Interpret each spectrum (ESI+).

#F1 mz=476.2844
81.070:13[C6H9+] 83.086:9[C6H11+] 85.065:12[C5H9O+] 89.060:18[C4H9O2+] 93.070:15[C7H9+] 95.049:11[C6H7O+] 95.085:34[C7H11+] 97.065:100[C6H9O+] 99.044:76[C5H7O2+] 99.080:19[C6H11O+] 101.060:29[C5H9O2+] 107.086:13[C8H11+] 109.065:16[C7H9O+] 109.101:23[C8H13+] 111.080:35[C7H11O+] 113.060:55[C6H9O2+] 115.075:20[C6H11O2+] 121.101:17 123.080:58 123.117:10 125.096:11 131.070:11 133.086:11[C6H13O3+] 137.096:22 139.075:11 141.091:10 155.107:12[C9H15O2+] 157.086:13[C8H13O3+]
What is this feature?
Tentative composition C23H42NO9+. A better scan would help confirm this. Retention 342 s.

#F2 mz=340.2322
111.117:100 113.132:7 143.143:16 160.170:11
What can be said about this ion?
Neutral losses: C6H12O6 to 160.170. Small ions: 160.170 C9H22NO+, 143.143 C9H19O+, 113.132 C8H17+, 111.117 C8H15+. Candidate ion formulas, none certain: C15H34NO7+ (81% of fragment height). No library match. Retention 343 s.

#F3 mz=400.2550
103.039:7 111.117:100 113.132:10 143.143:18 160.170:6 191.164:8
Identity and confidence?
Small ions: 160.170 C9H22NO+, 143.143 C9H19O+, 113.132 C8H17+, 111.117 C8H15+, 103.039 C4H7O3+. No confident formula. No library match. Retention 343 s.

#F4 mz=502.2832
81.070:8[C6H9+] 83.086:10[C6H11+] 89.060:4[C4H9O2+] 95.085:6[C7H11+] 97.065:8[C6H9O+] 99.044:6[C5H7O2+] 99.080:8[C6H11O+] 103.039:100[C4H7O3+] 109.101:7[C8H13+] 113.060:5[C6H9O2+] 121.101:4 123.080:10 123.117:23 137.096:4 155.143:67[C10H19O+] 173.154:17[C10H21O2+] 185.153:63[C11H21O2+] 203.164:12[C11H23O3+] 215.164:17[C12H23O3+]
Best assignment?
Likely formula C21H40O12 ([M+NH4]+, ion C21H44NO12+). Retention 343 s.

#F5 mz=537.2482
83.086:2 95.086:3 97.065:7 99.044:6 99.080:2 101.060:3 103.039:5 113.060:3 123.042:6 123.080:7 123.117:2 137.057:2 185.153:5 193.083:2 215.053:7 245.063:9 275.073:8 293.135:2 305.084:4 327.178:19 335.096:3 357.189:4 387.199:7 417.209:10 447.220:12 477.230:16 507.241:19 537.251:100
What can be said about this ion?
Small ions: 113.060 C6H9O2+, 103.039 C4H7O3+, 101.060 C5H9O2+, 99.080 C6H11O+, 99.044 C5H7O2+, 97.065 C6H9O+, 95.086 C7H11+, 83.086 C6H11+. No confident formula. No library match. Retention 344 s.

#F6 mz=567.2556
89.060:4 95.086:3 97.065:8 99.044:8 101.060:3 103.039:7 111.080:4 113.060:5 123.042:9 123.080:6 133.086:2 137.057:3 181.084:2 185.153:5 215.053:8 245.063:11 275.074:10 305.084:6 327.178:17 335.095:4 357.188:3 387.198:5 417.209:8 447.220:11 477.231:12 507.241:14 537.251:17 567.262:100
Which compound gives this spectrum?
Small ions: 133.086 C6H13O3+, 113.060 C6H9O2+, 111.080 C7H11O+, 103.039 C4H7O3+, 101.060 C5H9O2+, 99.044 C5H7O2+, 97.065 C6H9O+, 95.086 C7H11+, 89.060 C4H9O2+. Often a marker: 89.060 (polyethylene glycol unit); isomers are possible. No confident formula. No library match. Retention 344 s.

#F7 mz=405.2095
95.086:1[C7H11+] 97.065:2[C6H9O+] 99.044:1[C5H7O2+] 101.060:1[C5H9O2+] 109.101:1[C8H13+] 111.117:6[C8H15+] 123.080:2 143.143:1[C9H19O+] 203.052:1[C6H12NaO6+] 225.146:6[C11H22NaO3+] 233.063:1[C7H14NaO7+] 255.157:2[C12H24NaO4+] 263.073:1[C8H16NaO8+] 285.167:3[C13H26NaO5+] 315.178:8[C14H28NaO6+] 317.245:1 345.188:14[C15H30NaO7+] 347.255:2 375.199:18[C16H32NaO8+] 405.210:100[precursor]
Best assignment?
Tentative composition C17H34NaO9+. Retention 345 s.

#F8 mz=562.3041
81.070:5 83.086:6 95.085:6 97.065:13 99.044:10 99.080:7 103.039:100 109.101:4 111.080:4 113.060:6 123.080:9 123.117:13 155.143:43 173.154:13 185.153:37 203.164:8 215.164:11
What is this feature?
Candidate ion formulas, none certain: C27H48NO9S+ (100% of fragment height). Under C27H48NO9S+: fragments: 215.164 C12H23O3+, 203.164 C11H23O3+, 185.153 C11H21O2+, 173.154 C10H21O2+, 155.143 C10H19O+, 113.060 C6H9O2+, 111.080 C7H11O+, 109.101 C8H13+, 103.039 C4H7O3+, 99.080 C6H11O+, 99.044 C5H7O2+, 97.065 C6H9O+, 95.085 C7H11+, 83.086 C6H11+, 81.070 C6H9+. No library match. Retention 345 s.

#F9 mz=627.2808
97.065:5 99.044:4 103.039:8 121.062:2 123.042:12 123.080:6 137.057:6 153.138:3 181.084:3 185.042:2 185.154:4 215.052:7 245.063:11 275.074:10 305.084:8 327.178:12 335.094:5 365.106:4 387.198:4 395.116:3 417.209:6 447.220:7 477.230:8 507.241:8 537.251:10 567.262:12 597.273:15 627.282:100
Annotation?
Small ions: 153.138 C9H17N2+, 103.039 C4H7O3+, 99.044 C5H7O2+, 97.065 C6H9O+. No confident formula. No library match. Retention 345 s.

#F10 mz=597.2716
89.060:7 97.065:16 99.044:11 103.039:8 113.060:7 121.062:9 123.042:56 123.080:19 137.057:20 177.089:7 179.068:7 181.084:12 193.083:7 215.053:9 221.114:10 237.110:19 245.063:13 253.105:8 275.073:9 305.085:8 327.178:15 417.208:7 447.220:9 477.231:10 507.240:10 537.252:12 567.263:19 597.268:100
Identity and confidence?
Neutral losses: C2H4O2 to 537.252, C6H12O6 to 417.208. Small ions: 113.060 C6H9O2+, 103.039 C4H7O3+, 99.044 C5H7O2+, 97.065 C6H9O+, 89.060 C4H9O2+. No confident formula. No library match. Retention 346 s.

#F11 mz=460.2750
103.039:14[C4H7O3+] 111.117:100[C8H15+] 113.132:12[C8H17+] 143.143:17[C9H19O+] 173.153:6[C10H21O2+] 191.164:12[C10H23O3+]
Which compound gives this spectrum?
Tentative composition C19H42NO11+. Another ion of the same compound would help confirm this. Retention 346 s.

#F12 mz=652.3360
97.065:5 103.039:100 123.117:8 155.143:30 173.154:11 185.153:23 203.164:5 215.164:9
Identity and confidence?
Small ions: 173.154 C10H21O2+, 155.143 C10H19O+, 103.039 C4H7O3+. No confident formula. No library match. Retention 346 s.

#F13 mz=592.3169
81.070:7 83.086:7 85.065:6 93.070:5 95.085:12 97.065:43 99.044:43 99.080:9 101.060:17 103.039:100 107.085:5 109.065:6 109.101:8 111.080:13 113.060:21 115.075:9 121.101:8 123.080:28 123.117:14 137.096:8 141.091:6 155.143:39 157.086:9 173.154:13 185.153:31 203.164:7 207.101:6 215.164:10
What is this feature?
Small ions: 173.154 C10H21O2+, 157.086 C8H13O3+, 155.143 C10H19O+, 115.075 C6H11O2+, 113.060 C6H9O2+, 111.080 C7H11O+, 109.101 C8H13+, 109.065 C7H9O+, 103.039 C4H7O3+, 101.060 C5H9O2+, 99.080 C6H11O+, 99.044 C5H7O2+, 97.065 C6H9O+, 95.085 C7H11+, 85.065 C5H9O+, 83.086 C6H11+, 81.070 C6H9+. Candidate ion formulas, none certain: C24H50NO15+ (100% of fragment height). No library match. Retention 346 s.

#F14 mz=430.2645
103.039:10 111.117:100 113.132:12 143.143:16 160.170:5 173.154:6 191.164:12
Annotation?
Candidate ion formulas, none certain: C18H40NO10+ (100% of fragment height). The first would be C18H36O10 as [M+NH4]+. Under C18H40NO10+: fragments: 191.164 C10H23O3+, 173.154 C10H21O2+, 160.170 C9H22NO+, 143.143 C9H19O+, 113.132 C8H17+, 111.117 C8H15+, 103.039 C4H7O3+. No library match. Retention 346 s.

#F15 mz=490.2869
97.065:5[C6H9O+] 103.039:16[C4H7O3+] 111.117:100[C8H15+] 113.132:13[C8H17+] 143.143:16[C9H19O+] 173.153:7[C10H21O2+] 191.164:11[C10H23O3+]
What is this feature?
Tentative composition C20H44NO12+. Another ion of the same compound would help confirm this. Retention 347 s.

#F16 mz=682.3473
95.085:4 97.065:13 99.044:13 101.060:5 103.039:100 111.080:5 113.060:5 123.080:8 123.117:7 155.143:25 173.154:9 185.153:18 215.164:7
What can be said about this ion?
Small ions: 173.154 C10H21O2+, 155.143 C10H19O+, 111.080 C7H11O+, 103.039 C4H7O3+, 99.044 C5H7O2+, 97.065 C6H9O+. No confident formula. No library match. Retention 347 s.

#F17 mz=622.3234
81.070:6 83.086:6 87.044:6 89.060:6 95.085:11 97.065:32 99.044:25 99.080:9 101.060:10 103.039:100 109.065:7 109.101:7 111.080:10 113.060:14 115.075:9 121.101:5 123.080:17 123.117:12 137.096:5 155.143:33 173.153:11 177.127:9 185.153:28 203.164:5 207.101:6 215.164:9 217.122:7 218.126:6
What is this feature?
Small ions: 173.153 C10H21O2+, 155.143 C10H19O+, 115.075 C6H11O2+, 113.060 C6H9O2+, 111.080 C7H11O+, 109.101 C8H13+, 109.065 C7H9O+, 103.039 C4H7O3+, 101.060 C5H9O2+, 99.080 C6H11O+, 99.044 C5H7O2+, 97.065 C6H9O+, 95.085 C7H11+, 89.060 C4H9O2+, 87.044 C4H7O2+, 83.086 C6H11+, 81.070 C6H9+. Candidate ion formulas, none certain: C32H48NO11+ (100% of fragment height). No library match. Retention 347 s.

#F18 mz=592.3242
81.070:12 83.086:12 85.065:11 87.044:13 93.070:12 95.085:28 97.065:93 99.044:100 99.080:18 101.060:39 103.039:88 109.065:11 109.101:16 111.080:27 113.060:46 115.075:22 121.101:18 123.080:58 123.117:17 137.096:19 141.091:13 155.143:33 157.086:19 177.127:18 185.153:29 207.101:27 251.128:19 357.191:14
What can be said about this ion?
Candidate ion formulas, none certain: C28H51NO10P+ (100% of fragment height); C30H46N3O9+ (100% of fragment height). Under C28H51NO10P+: fragment formulas: 357.191 C18H29O7+, 251.128 C14H19O4+, 207.101 C12H15O3+, 185.153 C11H21O2+, 177.127 C12H17O+, 157.086 C8H13O3+, 155.143 C10H19O+, 115.075 C6H11O2+, 113.060 C6H9O2+, 111.080 C7H11O+, 109.101 C8H13+, 109.065 C7H9O+, 103.039 C4H7O3+, 101.060 C5H9O2+, 99.080 C6H11O+, 99.044 C5H7O2+, 97.065 C6H9O+, 95.085 C7H11+, 93.070 C7H9+, 87.044 C4H7O2+, 85.065 C5H9O+, 83.086 C6H11+, 81.070 C6H9+. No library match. Retention 347 s.

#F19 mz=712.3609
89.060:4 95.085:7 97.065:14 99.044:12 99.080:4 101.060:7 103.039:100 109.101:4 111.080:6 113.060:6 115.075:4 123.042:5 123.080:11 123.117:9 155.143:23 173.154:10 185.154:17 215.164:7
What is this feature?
Small ions: 173.154 C10H21O2+, 155.143 C10H19O+, 113.060 C6H9O2+, 111.080 C7H11O+, 103.039 C4H7O3+, 101.060 C5H9O2+, 99.044 C5H7O2+, 97.065 C6H9O+, 95.085 C7H11+. Candidate ion formulas, none certain: C28H58NO19+ (96% of fragment height). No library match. Retention 348 s.

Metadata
MS platform: Q Exactive
Run type: blank
Method: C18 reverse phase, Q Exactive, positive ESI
Title: Lab ETNP 2017 and 2018
MassIVE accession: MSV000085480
